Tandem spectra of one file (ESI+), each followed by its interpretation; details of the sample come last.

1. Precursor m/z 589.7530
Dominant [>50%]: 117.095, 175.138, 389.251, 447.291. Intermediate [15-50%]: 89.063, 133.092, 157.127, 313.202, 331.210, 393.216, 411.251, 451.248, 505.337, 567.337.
No confident formula. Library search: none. Eluted at 8.7 min.

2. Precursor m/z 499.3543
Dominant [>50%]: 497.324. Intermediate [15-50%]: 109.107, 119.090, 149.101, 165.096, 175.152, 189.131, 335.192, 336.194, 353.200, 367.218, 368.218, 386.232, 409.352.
No confident formula. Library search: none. Eluted at 6.0 min.

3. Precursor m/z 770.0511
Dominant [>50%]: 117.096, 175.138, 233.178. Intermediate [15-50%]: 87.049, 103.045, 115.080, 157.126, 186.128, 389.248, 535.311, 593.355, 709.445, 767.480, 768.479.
No confident formula. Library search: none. Eluted at 8.8 min.

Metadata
Species: Mus musculus
MS platform: impact
Study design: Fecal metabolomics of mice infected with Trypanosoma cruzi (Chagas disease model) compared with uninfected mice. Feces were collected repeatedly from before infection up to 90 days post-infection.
Material: feces
Method: LC-MS C18 positive ESI, maXis Impact
Health: Chagas disease (infected)
Infection phase: post
Latitude and longitude as deposited: 32.84 N, 117.26 W
Treatment: Trypanosoma cruzi infection (CL+Luc)
Time: day 49 post-infection
Extract: 50% methanol
Keywords: Chagas, fecal, Trypanosoma cruzi
MassIVE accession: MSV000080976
